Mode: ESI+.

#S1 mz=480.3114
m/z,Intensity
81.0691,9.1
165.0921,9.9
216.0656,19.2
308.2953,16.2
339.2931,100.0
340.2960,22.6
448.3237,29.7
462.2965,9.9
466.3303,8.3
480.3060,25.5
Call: Tentative composition C23H47NO7P+. RT 292 s.

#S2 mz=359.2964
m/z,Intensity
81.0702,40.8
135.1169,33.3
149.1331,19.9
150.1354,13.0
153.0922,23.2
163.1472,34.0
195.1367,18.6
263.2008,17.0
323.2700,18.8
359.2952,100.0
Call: Tentative composition C24H39O2+. This scan alone may not settle the call. RT 304 s.

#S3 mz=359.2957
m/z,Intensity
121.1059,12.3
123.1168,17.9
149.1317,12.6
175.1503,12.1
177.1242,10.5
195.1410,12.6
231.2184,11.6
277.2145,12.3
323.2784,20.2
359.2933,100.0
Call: Tentative composition C24H39O2+. RT 305 s.

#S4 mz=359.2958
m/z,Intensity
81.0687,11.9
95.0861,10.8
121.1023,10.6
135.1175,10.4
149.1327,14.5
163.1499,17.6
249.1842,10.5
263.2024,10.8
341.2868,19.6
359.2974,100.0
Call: Small ions: 149.1327 C11H17+, 135.1175 C10H15+, 95.0861 C7H11+. RT 311 s.

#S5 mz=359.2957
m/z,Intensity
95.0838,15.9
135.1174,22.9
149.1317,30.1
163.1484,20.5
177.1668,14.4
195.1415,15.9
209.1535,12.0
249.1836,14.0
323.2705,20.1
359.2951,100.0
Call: C24H39O2+; most likely C24H38O2 as [M+H]+. No structure assigned. RT 311 s.

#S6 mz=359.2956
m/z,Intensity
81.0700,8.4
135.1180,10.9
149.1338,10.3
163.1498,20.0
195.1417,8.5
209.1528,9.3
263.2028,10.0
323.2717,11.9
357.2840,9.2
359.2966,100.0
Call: Small ions: 81.0700 C6H9+. RT 312 s.

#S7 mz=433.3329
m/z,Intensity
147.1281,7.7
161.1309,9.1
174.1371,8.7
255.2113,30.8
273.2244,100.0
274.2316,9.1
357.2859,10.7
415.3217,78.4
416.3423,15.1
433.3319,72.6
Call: C27H45O4+; most likely C27H44O4 as [M+H]+. No structure assigned. RT 313 s.

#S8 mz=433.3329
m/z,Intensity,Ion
113.0618,5.8,
145.1000,5.5,C11H13+
161.1329,11.3,C12H17+
186.1382,5.7,
255.2132,18.4,
273.2219,53.0,C19H29O+
274.2261,7.9,
415.3224,64.6,C27H43O3+ loss of H2O
416.3222,12.2,
433.3325,100.0,C27H45O4+ precursor
Call: C27H45O4+; most likely C27H44O4 as [M+H]+. No structure assigned. (p = 0.80). RT 314 s.
Possible structures for C27H44O4 [M+H]+ (probability): CC1COC(C2(O)OC3CC4C5CCC6CC(O)CCC6(C)C5CCC4(C)C3C2C)C1 22%; CC1COC2(OC3CC4C5CCC6CC(O)CCC6(C)C5CCC4(C)C3C2C)C(O)C1 5%; CC1COC2(OC3CC4C5CCC6CC(O)CCC6(C)C5CCC4(C)C3C2C)C1CO 5%; Barbourgenin, CC1C2C(CC3C4CCC5CC(O)CCC5(C)C4CCC32C)OC12CCC(CO)CO2 4%; none of these 64%

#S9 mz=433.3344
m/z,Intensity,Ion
85.0658,13.8,
255.2115,41.2,C19H27+
273.2227,52.3,C19H29O+
274.2273,21.9,
290.2249,9.9,C19H30O2+•
357.2776,11.4,C24H37O2+ loss of C3H8O2
397.3177,10.8,
415.3192,61.5,C27H43O3+ loss of H2O
416.3278,16.0,C27H44O3+•
433.3336,100.0,C27H45O4+ precursor
Call: C27H45O4+; most likely C27H44O4 as [M+H]+. No structure assigned. This scan alone may not settle the call. (p = 0.82). RT 319 s.
Possible structures for C27H44O4 [M+H]+ (probability): CC1COC(C2(O)OC3CC4C5CCC6CC(O)CCC6(C)C5CCC4(C)C3C2C)C1 8%; Barbourgenin, CC1C2C(CC3C4CCC5CC(O)CCC5(C)C4CCC32C)OC12CCC(CO)CO2 4%; CC1COC2(OC3CC4C5CCC6CC(O)CCC6(C)C5CCC4(C)C3C2C)C(O)C1 3%; none of these 85%

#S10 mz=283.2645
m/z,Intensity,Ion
83.0846,21.5,C6H11+
95.0853,27.5,C7H11+
97.0654,21.2,C6H9O+
139.1122,30.5,C9H15O+
163.1492,25.6,
177.1632,23.3,
247.2415,85.5,C18H31+ loss of 2 H2O
265.2544,100.0,
266.2540,23.2,
283.2623,22.1,C18H35O2+ precursor
Call: C18H35O2+; most likely C18H34O2 as [M+H]+. No structure assigned. (p = 0.83). RT 325 s.

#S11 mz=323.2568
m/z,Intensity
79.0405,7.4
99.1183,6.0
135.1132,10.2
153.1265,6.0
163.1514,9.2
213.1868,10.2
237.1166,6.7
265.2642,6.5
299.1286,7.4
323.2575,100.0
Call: Tentative composition C20H35O3+. This scan alone may not settle the call. RT 327 s.

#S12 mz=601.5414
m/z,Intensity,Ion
97.0623,12.5,
139.1112,11.9,C9H15O+
213.1810,10.7,
223.2002,9.8,
247.2431,33.2,C18H31+
265.2556,33.2,
266.2567,15.6,
283.2638,100.0,C18H35O2+
284.2826,21.3,
354.6758,10.4,
Call: Tentative composition C36H73O6+. (p = 0.55). RT 327 s.

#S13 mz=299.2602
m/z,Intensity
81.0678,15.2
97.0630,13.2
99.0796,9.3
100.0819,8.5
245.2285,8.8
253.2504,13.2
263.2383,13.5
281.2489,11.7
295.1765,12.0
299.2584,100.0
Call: The ion is C18H35O3+. This scan alone may not settle the call. RT 332 s.

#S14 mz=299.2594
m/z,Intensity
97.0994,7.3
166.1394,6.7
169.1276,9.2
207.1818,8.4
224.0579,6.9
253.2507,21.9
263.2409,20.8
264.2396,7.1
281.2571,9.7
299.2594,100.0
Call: Tentative composition C18H35O3+. RT 333 s.

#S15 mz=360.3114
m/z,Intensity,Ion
104.0695,67.9,C4H10NO2+
105.0562,4.2,
122.0800,56.2,C4H12NO3+
176.9968,3.9,
263.2439,4.2,
299.2624,5.8,
301.1173,4.6,
342.3029,70.6,
343.3027,13.7,
360.3123,100.0,C20H42NO4+ precursor
Call: C20H42NO4+; most likely C20H41NO4 as [M+H]+. No structure assigned. This scan alone may not settle the call. (p = 0.73). RT 334 s.

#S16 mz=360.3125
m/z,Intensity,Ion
86.0623,11.3,
104.0713,100.0,C4H10NO2+
105.0358,9.9,
122.0808,46.5,C4H12NO3+
123.0901,9.9,
152.0477,8.1,
239.2347,9.6,
342.3038,75.8,
343.3052,15.6,
360.3120,62.9,C20H42NO4+ precursor
Call: C20H42NO4+; most likely C20H41NO4 as [M+H]+. No structure assigned. This scan alone may not settle the call. (p = 0.73). RT 335 s.

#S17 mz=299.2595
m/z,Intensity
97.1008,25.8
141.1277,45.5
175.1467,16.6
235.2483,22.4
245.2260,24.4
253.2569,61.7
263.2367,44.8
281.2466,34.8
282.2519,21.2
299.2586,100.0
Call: The ion is C18H35O3+. This scan alone may not settle the call. RT 337 s.

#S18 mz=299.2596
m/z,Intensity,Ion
107.0866,8.1,
141.1275,25.9,C9H17O+
193.1616,11.4,
207.1758,9.8,
235.2436,9.0,
245.2258,31.8,C18H29+ loss of 3 H2O
253.2557,36.1,
263.2368,30.4,C18H31O+ loss of 2 H2O
281.2484,25.4,C18H33O2+ loss of H2O
299.2593,100.0,C18H35O3+ precursor
Call: The ion is C18H35O3+. This scan alone may not settle the call. (p = 0.98). RT 340 s.

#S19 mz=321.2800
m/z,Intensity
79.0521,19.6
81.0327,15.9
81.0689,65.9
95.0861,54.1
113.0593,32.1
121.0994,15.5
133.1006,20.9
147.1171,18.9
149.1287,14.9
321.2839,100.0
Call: Formula candidates: C21H37O2+ (55% of fragment height). The first would be C21H36O2 as [M+H]+. Under C21H37O2+: fragment formulas: 147.1171 C11H15+, 133.1006 C10H13+, 113.0593 C6H9O2+, 95.0861 C7H11+, 81.0689 C6H9+, 81.0327 C5H5O+. RT 351 s.

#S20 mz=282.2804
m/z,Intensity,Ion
83.0840,4.8,
97.1003,2.6,C7H13+
111.1158,3.1,C8H15+
114.0919,2.2,C6H12NO+
128.1063,2.2,C7H14NO+
247.2433,11.9,C18H31+ loss of H2O + NH3
248.2476,2.3,
265.2541,15.0,C18H33O+ loss of NH3
266.2579,3.0,
282.2802,100.0,C18H36NO+ precursor
Call: A weak lead: FA 18:1 amide, C18H35NO, [M+H]+. (p = 0.55). RT 381 s.

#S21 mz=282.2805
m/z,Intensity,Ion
83.0844,3.3,C6H11+
97.1016,3.1,C7H13+
100.0769,2.4,
114.0909,3.0,C6H12NO+
128.1066,2.8,C7H14NO+
170.1550,2.6,
247.2436,9.7,
265.2525,13.3,C18H33O+ loss of NH3
266.2542,3.5,
282.2809,100.0,C18H36NO+ precursor
Call: A weak lead: FA 18:1 amide, C18H35NO, [M+H]+. (p = 0.57). RT 382 s.

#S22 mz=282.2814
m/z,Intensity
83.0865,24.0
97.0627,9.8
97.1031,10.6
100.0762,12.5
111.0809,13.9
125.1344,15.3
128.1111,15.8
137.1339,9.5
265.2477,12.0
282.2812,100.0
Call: Small ions: 111.0809 C7H11O+, 100.0762 C5H10NO+, 83.0865 C6H11+. RT 383 s.

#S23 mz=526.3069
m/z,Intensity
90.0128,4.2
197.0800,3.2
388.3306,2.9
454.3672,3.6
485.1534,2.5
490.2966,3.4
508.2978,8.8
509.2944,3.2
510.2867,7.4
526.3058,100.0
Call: Losses from the precursor: H2O to 508.2978. RT 390 s.

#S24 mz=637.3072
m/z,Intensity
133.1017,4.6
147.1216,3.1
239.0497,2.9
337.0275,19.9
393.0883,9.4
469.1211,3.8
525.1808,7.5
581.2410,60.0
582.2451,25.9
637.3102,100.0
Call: Losses from the precursor: C4H8 to 581.2410. Small ions: 133.1017 C10H13+. RT 403 s.

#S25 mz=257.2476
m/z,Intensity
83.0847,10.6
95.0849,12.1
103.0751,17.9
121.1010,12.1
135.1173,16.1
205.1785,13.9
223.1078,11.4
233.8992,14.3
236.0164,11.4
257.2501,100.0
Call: Small ions: 83.0847 C6H11+. RT 408 s.

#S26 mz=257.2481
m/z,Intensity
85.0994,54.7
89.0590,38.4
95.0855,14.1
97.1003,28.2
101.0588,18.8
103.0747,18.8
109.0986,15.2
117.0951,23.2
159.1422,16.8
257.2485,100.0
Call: The ion is C16H33O2+. RT 409 s.

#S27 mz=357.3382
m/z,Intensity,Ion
83.0846,61.9,C6H11+
85.1009,72.1,C6H13+
97.0650,60.8,C6H9O+
121.1017,55.6,C9H13+
135.1171,62.7,C10H15+
139.1115,63.4,C9H15O+
149.1307,56.1,
153.1288,67.0,
303.3046,70.3,C22H39+ loss of 3 H2O
321.3178,100.0,
Call: C22H45O3+; most likely C22H44O3 as [M+H]+. No structure assigned. Class: Fatty Acyls. (p = 0.96). RT 410 s.

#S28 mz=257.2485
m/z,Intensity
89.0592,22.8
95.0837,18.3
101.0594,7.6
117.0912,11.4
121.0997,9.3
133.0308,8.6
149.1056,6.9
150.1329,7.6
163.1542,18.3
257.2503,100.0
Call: Small ions: 117.0912 C6H13O2+, 89.0592 C4H9O2+. RT 410 s.

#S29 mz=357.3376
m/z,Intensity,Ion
81.0696,77.3,C6H9+
83.0848,98.7,C6H11+
85.1011,82.1,C6H13+
95.0842,67.3,
97.1013,78.1,C7H13+
121.1011,61.8,C9H13+
149.1321,61.8,C11H17+
153.1290,71.7,
303.3050,55.8,C22H39+ loss of 3 H2O
321.3175,100.0,
Call: C22H45O3+; most likely C22H44O3 as [M+H]+. No structure assigned. Class: Fatty Acyls. (p = 0.97). RT 411 s.
Possible structures for C22H44O3 [M+H]+ (probability): 22-hydroxydocosanoate, O=C(O)CCCCCCCCCCCCCCCCCCCCCO 31%; 9-hydroxydocosanoic acid, CCCCCCCCCCCCCC(O)CCCCCCCC(=O)O 3%; none of these 66%

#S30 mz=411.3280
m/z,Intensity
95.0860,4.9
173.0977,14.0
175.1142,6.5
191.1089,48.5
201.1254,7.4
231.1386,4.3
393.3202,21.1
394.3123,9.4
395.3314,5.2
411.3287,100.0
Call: Formula candidates: C25H47O2S+ (44% of fragment height). Small ions: 95.0860 C7H11+. RT 415 s.

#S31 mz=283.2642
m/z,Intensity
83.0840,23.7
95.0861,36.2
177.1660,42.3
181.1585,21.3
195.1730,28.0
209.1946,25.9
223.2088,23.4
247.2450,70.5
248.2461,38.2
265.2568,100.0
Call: The ion is C18H35O2+. RT 418 s.

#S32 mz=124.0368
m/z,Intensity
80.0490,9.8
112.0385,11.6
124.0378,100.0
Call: Tentative composition C4H7NNaO2+. This scan alone may not settle the call. RT 433 s.

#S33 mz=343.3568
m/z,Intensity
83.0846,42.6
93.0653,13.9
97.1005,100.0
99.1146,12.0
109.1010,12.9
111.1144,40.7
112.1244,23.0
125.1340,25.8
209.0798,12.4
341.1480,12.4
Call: The ion is C22H47O2+. This scan alone may not settle the call. Much of the strong signal is not assigned to this ion. RT 437 s.

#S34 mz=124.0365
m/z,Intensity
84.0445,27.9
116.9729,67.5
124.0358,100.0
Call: Tentative composition C4H7NNaO2+. This scan alone may not settle the call. RT 441 s.
